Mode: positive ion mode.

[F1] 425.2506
55.0186	8 C3H3O+
55.0550	6 C4H7+
57.0341	8 C3H5O+
67.0548	14 C5H7+
69.0704	9 C5H9+
71.0498	6 C4H7O+
79.0548	14 C6H7+
81.0339	13 C5H5O+
81.0703	20 C6H9+
83.0495	7 C5H7O+
91.0546	17 C7H7+
93.0703	15 C7H9+
95.0495	9 C6H7O+
95.0859	15 C7H11+
97.0653	6 C6H9O+
105.0701	19 C8H9+
107.0493	9 C7H7O+
107.0858	10 C8H11+
109.0647	7 C7H9O+
109.1015	6 C8H13+
117.0702	9 C9H9+
119.0855	11 C9H11+
129.0698	7 C10H9+
131.0855	14 C10H11+
133.0649	6 C9H9O+
133.1014	8 C10H13+
143.0858	7 C11H11+
145.1010	9 C11H13+
157.1011	7 C12H13+
159.1165	6 C12H15+
213.1640	5 C16H21+
355.2622	49
356.2650	10
373.2733	24
423.2352	6
425.2507	100 C21H38NaO7+ precursor
Annotation: Ion C21H38NaO7+, likely [M+Na]+ of C21H38O7; structure open. This scan alone may not settle the call. Observed at 163 s.

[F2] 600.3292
60.0814	10 C3H10N+
86.0968	39 C5H12N+
104.1072	32 C5H14NO+
124.9997	24 C2H6O4P+
184.0731	100 C5H15NO4P+
185.0766	5
Annotation: Ion C30H51NO9P+, likely [M+H]+ of C30H50NO9P; structure open. Class: Glycerophospholipids. Observed at 158 s.

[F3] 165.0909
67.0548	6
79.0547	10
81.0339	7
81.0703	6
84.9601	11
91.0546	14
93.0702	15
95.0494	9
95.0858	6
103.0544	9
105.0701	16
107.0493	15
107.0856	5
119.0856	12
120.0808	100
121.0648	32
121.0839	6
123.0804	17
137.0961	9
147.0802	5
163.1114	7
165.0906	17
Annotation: Losses from the precursor: C2H2O to 123.0804, CH2O2 to 119.0856, C2H4O2 to 105.0701. Fragments with one fitting formula: 120.0808 C8H10N+, 119.0856 C9H11+, 107.0493 C7H7O+, 105.0701 C8H9+, 103.0544 C8H7+, 95.0858 C7H11+, 95.0494 C6H7O+, 93.0702 C7H9+, 91.0546 C7H7+, 81.0703 C6H9+, 81.0339 C5H5O+, 79.0547 C6H7+, 67.0548 C5H7+. Often a marker: 120.0808 (phenylalanine immonium); isomers are possible. Observed at 159 s.

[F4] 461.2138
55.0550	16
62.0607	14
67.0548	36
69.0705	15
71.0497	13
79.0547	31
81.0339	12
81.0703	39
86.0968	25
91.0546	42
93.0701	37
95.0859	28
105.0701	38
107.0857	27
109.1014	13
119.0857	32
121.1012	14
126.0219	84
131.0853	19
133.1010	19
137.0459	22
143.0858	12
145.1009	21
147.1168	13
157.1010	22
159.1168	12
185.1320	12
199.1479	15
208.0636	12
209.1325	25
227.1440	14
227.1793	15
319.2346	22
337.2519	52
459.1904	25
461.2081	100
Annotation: Fragments with one fitting formula: 159.1168 C12H15+, 157.1010 C12H13+, 147.1168 C11H15+, 145.1009 C11H13+, 143.0858 C11H11+, 133.1010 C10H13+, 131.0853 C10H11+, 121.1012 C9H13+, 119.0857 C9H11+, 109.1014 C8H13+, 107.0857 C8H11+, 105.0701 C8H9+, 95.0859 C7H11+, 93.0701 C7H9+, 91.0546 C7H7+, 86.0968 C5H12N+, 81.0703 C6H9+, 81.0339 C5H5O+, 79.0547 C6H7+, 71.0497 C4H7O+, 69.0705 C5H9+, 67.0548 C5H7+, 62.0607 C2H8NO+, 55.0550 C4H7+. Often a marker: 91.0546 (benzyl or tropylium); isomers are possible. Candidate ion formulas, none certain: C19H34N4O7P+ 0.16. Observed at 161 s.

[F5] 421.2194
55.0185	3 C3H3O+
55.0549	3 C4H7+
57.0342	3 C3H5O+
67.0548	5 C5H7+
69.0706	3 C5H9+
71.0861	1 C5H11+
79.0547	6 C6H7+
81.0338	3 C5H5O+
81.0703	6 C6H9+
85.0288	1 C4H5O2+
90.0552	4
91.0545	5 C7H7+
93.0701	4 C7H9+
95.0494	3 C6H7O+
95.0858	3 C7H11+
105.0701	4 C8H9+
107.0493	4 C7H7O+
107.0855	2 C8H11+
109.0649	4 C7H9O+
109.1014	2 C8H13+
111.0439	2 C6H7O2+
115.0388	1 C5H7O3+
117.0702	3 C9H9+
119.0855	2 C9H11+
121.0644	2 C8H9O+
129.0547	2 C6H9O3+
129.0697	2 C10H9+
131.0853	2 C10H11+
133.0647	2 C9H9O+
147.0800	2 C10H11O+
297.1301	5 C13H22NaO6+ loss of C8H12O
335.1823	8 C17H28NaO5+ loss of C4H6O2
403.2104	2 C21H32NaO6+ loss of H2O
419.1952	2
419.2457	7
421.2190	100 C21H34NaO7+ precursor
Annotation: Ion C21H34NaO7+, likely [M+Na]+ of C21H34O7; structure open. Observed at 158 s.

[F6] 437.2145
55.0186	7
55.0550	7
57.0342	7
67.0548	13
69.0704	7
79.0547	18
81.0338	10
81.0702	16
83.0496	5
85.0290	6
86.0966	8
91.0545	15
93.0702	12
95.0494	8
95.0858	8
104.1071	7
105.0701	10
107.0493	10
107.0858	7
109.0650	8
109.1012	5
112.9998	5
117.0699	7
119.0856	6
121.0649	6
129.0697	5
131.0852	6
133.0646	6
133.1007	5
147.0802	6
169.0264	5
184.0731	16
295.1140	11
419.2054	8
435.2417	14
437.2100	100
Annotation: Losses from the precursor: H2O to 419.2054. Fragments with one fitting formula: 133.1007 C10H13+, 131.0852 C10H11+, 129.0697 C10H9+, 119.0856 C9H11+, 117.0699 C9H9+, 109.1012 C8H13+, 109.0650 C7H9O+, 107.0858 C8H11+, 107.0493 C7H7O+, 105.0701 C8H9+, 104.1071 C5H14NO+, 95.0858 C7H11+, 95.0494 C6H7O+, 93.0702 C7H9+, 91.0545 C7H7+, 86.0966 C5H12N+, 85.0290 C4H5O2+, 83.0496 C5H7O+, 81.0702 C6H9+, 81.0338 C5H5O+, 79.0547 C6H7+, 69.0704 C5H9+, 67.0548 C5H7+, 57.0342 C3H5O+, 55.0550 C4H7+, 55.0186 C3H3O+. Often a marker: 104.1071 (choline), 91.0545 (benzyl or tropylium); isomers are possible. Observed at 159 s.

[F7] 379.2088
55.0186	4 C3H3O+
55.0550	4 C4H7+
57.0342	3 C3H5O+
67.0548	8 C5H7+
69.0705	4 C5H9+
71.0860	3 C5H11+
79.0547	9 C6H7+
81.0340	4 C5H5O+
81.0703	11 C6H9+
83.0495	3 C5H7O+
83.0858	4 C6H11+
91.0546	7 C7H7+
93.0701	9 C7H9+
95.0494	6 C6H7O+
95.0858	6 C7H11+
99.0805	3 C6H11O+
101.0601	3 C5H9O2+
105.0700	8 C8H9+
107.0493	7 C7H7O+
107.0858	4 C8H11+
109.0650	6 C7H9O+
117.0699	5 C9H9+
119.0854	6 C9H11+
121.0647	4 C8H9O+
129.0544	3 C6H9O3+
129.0697	3 C10H9+
131.0855	5 C10H11+
133.0650	4 C9H9O+
133.1010	3 C10H13+
143.0854	3 C11H11+
145.0649	3 C10H9O+
149.0596	3 C9H9O2+
151.1115	3 C10H15O+
159.0803	4 C11H11O+
377.2295	22
379.2079	100 C19H32NaO6+ precursor
Annotation: Ion C19H32NaO6+, likely [M+Na]+ of C19H32O6; structure open. Observed at 160 s.

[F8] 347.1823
55.0185	4 C3H3O+
55.0550	4 C4H7+
67.0548	9 C5H7+
69.0705	6 C5H9+
71.0861	5 C5H11+
79.0547	9 C6H7+
81.0340	5 C5H5O+
81.0703	11 C6H9+
83.0495	3 C5H7O+
91.0546	11 C7H7+
93.0702	7 C7H9+
95.0496	4 C6H7O+
95.0859	5 C7H11+
99.0806	3 C6H11O+
101.0601	3 C5H9O2+
105.0701	8 C8H9+
107.0494	6 C7H7O+
107.0857	4 C8H11+
109.0650	4 C7H9O+
109.1017	3 C8H13+
117.0699	6 C9H9+
119.0856	6 C9H11+
121.0648	5 C8H9O+
129.0699	5 C10H9+
131.0854	7 C10H11+
133.0648	3 C9H9O+
133.1013	5 C10H13+
143.0856	4 C11H11+
145.1009	5 C11H13+
151.1115	4 C10H15O+ loss of C8H13NaO4
157.1006	3 C12H13+ loss of C6H15NaO5
159.0803	3 C11H11O+ loss of C7H17NaO4
223.0939	7 C10H16NaO4+ loss of C8H12O
261.1454	17 C14H22NaO3+ loss of C4H6O2
275.2007	3
347.1822	100 C18H28NaO5+ precursor
Annotation: Best ion formula, uncertain: C18H28NaO5+. Observed at 163 s.

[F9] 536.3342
60.0814	8 C3H10N+
86.0968	33 C5H12N+
104.1072	17 C5H14NO+
124.9998	23 C2H6O4P+
184.0731	100 C5H15NO4P+
185.0767	6
518.3233	10 C26H49NO7P+ loss of H2O
Annotation: Ion C26H51NO8P+, likely [M+H]+ of C26H50NO8P; structure open. Class: Glycerophospholipids. Observed at 160 s.

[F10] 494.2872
55.0549	41 C4H7+
57.0342	27 C3H5O+
62.0607	29 C2H8NO+
67.0548	97 C5H7+
69.0704	40 C5H9+
79.0548	82 C6H7+
81.0340	26 C5H5O+
81.0704	100 C6H9+
84.0812	47 C5H10N+
86.0969	57 C5H12N+
91.0545	51 C7H7+
93.0702	62 C7H9+
95.0859	67 C7H11+
98.9844	96 H4O4P+
104.1074	33 C5H14NO+
105.0701	46 C8H9+
107.0856	34 C8H11+
109.1015	32 C8H13+
119.0858	37 C9H11+
126.0219	27
131.0854	25 C10H11+
147.1163	29 C11H15+
155.0103	72 C3H8O5P+
182.1542	31 C11H20NO+
184.0730	62 C5H15NO4P+
243.2101	44 C18H27+
303.1185	41
304.2635	27 C20H34NO+ loss of C3H11O7P
322.2743	32 C20H36NO2+ loss of C3H9O6P
335.2575	29 C21H35O3+ loss of C2H10NO5P
336.1561	57 C14H27NO6P+ loss of C9H18O2
376.1877	45 C17H31NO6P+ loss of C6H14O2
433.2326	34
458.2639	39
476.2781	56 C23H43NO7P+ loss of H2O
494.2868	24 C23H45NO8P+ precursor
Annotation: Tentatively the lipid LPE 18:2;O (C23H44NO8P, [M+H]+). Observed at 159 s.

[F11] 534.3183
60.0815	10 C3H10N+
86.0968	39 C5H12N+
104.1072	44 C5H14NO+
124.9998	23 C2H6O4P+
184.0732	100 C5H15NO4P+
534.3185	18 C26H49NO8P+ precursor
Annotation: Likely the lipid PC 18:2 (C26H48NO8P, [M+H]+). Observed at 164 s.

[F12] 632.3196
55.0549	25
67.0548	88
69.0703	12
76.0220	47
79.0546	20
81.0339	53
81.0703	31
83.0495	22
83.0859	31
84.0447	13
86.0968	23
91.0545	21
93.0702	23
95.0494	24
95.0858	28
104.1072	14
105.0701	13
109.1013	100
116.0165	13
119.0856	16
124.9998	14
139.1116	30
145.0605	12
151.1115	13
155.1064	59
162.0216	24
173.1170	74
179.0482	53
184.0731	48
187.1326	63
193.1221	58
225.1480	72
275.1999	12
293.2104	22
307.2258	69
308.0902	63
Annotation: Fragments with one fitting formula: 145.0605 C5H9N2O3+, 119.0856 C9H11+, 109.1013 C8H13+, 105.0701 C8H9+, 104.1072 C5H14NO+, 95.0858 C7H11+, 95.0494 C6H7O+, 93.0702 C7H9+, 91.0545 C7H7+, 86.0968 C5H12N+, 84.0447 C4H6NO+, 83.0859 C6H11+, 83.0495 C5H7O+, 81.0703 C6H9+, 81.0339 C5H5O+, 79.0546 C6H7+, 69.0703 C5H9+, 67.0548 C5H7+, 55.0549 C4H7+. Often a marker: 91.0545 (benzyl or tropylium); isomers are possible. Observed at 159 s.

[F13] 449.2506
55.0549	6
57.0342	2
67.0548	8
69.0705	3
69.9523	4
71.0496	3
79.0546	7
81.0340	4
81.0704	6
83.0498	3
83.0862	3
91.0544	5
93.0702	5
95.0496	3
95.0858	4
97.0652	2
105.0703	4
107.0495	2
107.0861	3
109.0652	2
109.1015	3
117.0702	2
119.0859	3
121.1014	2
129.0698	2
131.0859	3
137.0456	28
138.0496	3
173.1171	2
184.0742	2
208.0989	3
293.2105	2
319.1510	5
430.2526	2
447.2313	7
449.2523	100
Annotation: Fragments with one fitting formula: 131.0859 C10H11+, 129.0698 C10H9+, 121.1014 C9H13+, 119.0859 C9H11+, 117.0702 C9H9+, 109.1015 C8H13+, 109.0652 C7H9O+, 107.0861 C8H11+, 107.0495 C7H7O+, 105.0703 C8H9+, 97.0652 C6H9O+, 95.0858 C7H11+, 95.0496 C6H7O+, 93.0702 C7H9+, 91.0544 C7H7+, 83.0862 C6H11+, 83.0498 C5H7O+, 81.0704 C6H9+, 81.0340 C5H5O+, 79.0546 C6H7+, 71.0496 C4H7O+, 69.0705 C5H9+, 67.0548 C5H7+, 57.0342 C3H5O+, 55.0549 C4H7+. Often a marker: 91.0544 (benzyl or tropylium); isomers are possible. Observed at 160 s.

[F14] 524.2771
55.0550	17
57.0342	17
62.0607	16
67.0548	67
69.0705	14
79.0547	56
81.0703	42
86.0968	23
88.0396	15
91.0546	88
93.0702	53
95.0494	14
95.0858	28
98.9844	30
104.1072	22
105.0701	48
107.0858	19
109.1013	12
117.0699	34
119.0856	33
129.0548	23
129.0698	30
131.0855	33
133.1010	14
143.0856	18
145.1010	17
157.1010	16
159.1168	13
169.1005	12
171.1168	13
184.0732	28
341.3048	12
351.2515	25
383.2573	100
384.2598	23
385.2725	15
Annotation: Candidate ion formulas, none certain: C27H43NO7P+ 0.62. Top candidate: [M+H]+ of C27H42NO7P. If C27H43NO7P+: peaks explained: 385.2725 C25H37O3+, 184.0732 C5H15NO4P+, 171.1168 C13H15+, 169.1005 C13H13+, 159.1168 C12H15+, 157.1010 C12H13+, 145.1010 C11H13+, 143.0856 C11H11+, 133.1010 C10H13+, 131.0855 C10H11+, 129.0698 C10H9+, 129.0548 C6H9O3+, 119.0856 C9H11+, 117.0699 C9H9+, 109.1013 C8H13+, 107.0858 C8H11+, 105.0701 C8H9+, 104.1072 C5H14NO+, 98.9844 H4O4P+, 95.0858 C7H11+, 95.0494 C6H7O+, 93.0702 C7H9+, 91.0546 C7H7+, 88.0396 C3H6NO2+, 86.0968 C5H12N+, 81.0703 C6H9+, 79.0547 C6H7+, 69.0705 C5H9+, 67.0548 C5H7+, 62.0607 C2H8NO+, 57.0342 C3H5O+, 55.0550 C4H7+. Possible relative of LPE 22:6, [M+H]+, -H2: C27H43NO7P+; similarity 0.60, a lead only. Observed at 162 s.

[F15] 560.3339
60.0814	9 C3H10N+
86.0968	37 C5H12N+
104.1072	27 C5H14NO+
124.9998	24 C2H6O4P+
184.0731	100 C5H15NO4P+
185.0767	7
542.3235	8 C28H49NO7P+ loss of H2O
Annotation: Ion C28H51NO8P+, likely [M+H]+ of C28H50NO8P; structure open. Observed at 162 s.

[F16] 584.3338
60.0814	9 C3H10N+
86.0968	38 C5H12N+
104.1072	27 C5H14NO+
124.9998	23 C2H6O4P+
184.0731	100 C5H15NO4P+
185.0766	6
566.3231	6 C30H49NO7P+ loss of H2O
Annotation: Tentatively the lipid LPC 22:6;O (C30H50NO8P, [M+H]+). Observed at 162 s.

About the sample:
Sample origin: Mus musculus
MS platform: Q Exactive Plus
This injection: treatment: infected, benznidazole; time: 17 days after infection; strain: C3H/HeJ; method: C8 column, positive mode, Q Exactive Plus; health: acute Chagas disease; material: oesophagus
Study: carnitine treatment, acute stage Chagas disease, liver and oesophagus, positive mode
